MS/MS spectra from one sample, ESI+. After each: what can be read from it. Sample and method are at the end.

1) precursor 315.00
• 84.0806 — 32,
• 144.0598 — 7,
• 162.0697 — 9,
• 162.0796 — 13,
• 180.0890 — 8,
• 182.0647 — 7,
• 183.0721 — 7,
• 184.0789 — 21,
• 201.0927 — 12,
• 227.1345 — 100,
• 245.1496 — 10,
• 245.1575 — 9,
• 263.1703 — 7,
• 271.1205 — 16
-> No annotation. RT 4.0 min. CE 15.

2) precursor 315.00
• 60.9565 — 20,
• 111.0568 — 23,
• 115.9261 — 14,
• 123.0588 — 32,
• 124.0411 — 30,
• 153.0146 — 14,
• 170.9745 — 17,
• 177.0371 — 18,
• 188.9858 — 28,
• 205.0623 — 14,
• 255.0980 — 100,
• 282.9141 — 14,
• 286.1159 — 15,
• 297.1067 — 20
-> No annotation. RT 2.4 min. CE 15.

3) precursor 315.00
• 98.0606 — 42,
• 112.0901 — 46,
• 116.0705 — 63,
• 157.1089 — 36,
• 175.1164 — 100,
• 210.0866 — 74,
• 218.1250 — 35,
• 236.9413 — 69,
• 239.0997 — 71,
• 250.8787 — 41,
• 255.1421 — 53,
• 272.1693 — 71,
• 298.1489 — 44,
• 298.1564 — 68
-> Not annotated. RT 2.7 min. CE 15.

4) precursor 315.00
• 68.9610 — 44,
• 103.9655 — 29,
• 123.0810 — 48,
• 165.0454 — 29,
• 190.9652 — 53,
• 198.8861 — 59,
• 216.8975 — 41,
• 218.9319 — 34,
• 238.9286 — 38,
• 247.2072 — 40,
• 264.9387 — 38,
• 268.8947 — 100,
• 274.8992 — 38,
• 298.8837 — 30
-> Not annotated. RT 2.8 min. CE 15.

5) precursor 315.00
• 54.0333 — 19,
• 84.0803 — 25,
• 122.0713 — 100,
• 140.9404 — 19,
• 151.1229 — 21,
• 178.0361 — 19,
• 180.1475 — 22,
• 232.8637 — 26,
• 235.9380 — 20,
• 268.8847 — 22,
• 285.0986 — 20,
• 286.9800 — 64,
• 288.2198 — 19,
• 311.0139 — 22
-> Unknown. RT 3.6 min. CE 15.

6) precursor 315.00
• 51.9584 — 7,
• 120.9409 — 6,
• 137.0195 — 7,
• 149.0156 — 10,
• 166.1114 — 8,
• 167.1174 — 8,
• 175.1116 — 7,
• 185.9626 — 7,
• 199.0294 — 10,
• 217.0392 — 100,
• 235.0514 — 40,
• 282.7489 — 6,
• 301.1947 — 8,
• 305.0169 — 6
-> No confident match or formula. RT 3.4 min. CE 15.

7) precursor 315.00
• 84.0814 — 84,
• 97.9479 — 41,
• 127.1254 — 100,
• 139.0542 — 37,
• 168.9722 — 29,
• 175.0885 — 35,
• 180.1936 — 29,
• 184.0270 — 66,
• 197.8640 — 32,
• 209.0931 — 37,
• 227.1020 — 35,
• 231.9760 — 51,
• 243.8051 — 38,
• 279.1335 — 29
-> No annotation. RT 4.5 min. CE 15.

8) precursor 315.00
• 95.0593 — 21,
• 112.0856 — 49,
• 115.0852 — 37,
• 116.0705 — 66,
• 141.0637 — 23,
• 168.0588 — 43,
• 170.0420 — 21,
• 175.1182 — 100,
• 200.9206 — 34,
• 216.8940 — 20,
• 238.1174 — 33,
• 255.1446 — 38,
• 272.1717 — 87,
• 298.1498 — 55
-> Unassigned. RT 2.6 min. CE 15.

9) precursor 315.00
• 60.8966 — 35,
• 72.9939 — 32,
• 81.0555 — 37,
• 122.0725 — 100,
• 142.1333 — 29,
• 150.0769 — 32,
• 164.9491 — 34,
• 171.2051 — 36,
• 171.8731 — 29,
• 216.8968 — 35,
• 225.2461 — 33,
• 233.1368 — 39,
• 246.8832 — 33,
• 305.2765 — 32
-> Unassigned. RT 3.7 min. CE 15.

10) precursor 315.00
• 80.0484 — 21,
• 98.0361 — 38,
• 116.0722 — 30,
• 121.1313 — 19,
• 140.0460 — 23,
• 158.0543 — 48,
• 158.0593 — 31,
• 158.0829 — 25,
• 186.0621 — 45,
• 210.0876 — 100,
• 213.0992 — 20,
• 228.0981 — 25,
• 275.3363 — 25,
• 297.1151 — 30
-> No annotation. RT 2.0 min. CE 15.

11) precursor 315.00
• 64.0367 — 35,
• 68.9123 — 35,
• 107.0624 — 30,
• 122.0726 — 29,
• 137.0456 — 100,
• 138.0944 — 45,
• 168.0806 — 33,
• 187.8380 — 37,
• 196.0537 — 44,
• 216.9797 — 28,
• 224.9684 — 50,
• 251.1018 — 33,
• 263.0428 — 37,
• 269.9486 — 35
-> Unassigned. RT 2.2 min. CE 15.

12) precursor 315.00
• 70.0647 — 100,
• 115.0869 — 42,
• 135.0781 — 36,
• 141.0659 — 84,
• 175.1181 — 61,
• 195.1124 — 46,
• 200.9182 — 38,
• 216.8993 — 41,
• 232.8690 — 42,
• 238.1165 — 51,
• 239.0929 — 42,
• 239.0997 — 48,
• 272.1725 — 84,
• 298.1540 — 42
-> No annotation. RT 2.6 min. CE 15.

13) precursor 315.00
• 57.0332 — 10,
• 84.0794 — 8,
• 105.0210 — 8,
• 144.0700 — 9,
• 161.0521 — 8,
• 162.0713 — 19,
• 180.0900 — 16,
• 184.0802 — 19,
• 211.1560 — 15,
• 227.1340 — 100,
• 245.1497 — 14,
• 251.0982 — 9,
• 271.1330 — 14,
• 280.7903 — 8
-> Not annotated. RT 4.1 min. CE 15.

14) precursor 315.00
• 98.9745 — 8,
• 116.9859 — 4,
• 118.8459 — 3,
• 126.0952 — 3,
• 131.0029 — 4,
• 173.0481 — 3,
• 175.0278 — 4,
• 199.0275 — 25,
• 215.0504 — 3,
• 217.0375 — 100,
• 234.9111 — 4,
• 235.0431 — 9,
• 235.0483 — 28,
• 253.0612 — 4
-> No annotation. RT 3.3 min. CE 15.

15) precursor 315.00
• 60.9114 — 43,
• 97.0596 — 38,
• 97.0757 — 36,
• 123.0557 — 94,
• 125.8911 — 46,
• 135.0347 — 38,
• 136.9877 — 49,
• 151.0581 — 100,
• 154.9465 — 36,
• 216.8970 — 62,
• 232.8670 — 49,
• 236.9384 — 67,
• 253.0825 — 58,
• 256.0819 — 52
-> Unknown. RT 2.5 min. CE 15.

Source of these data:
MS platform: Waters SYNAPT G2-S
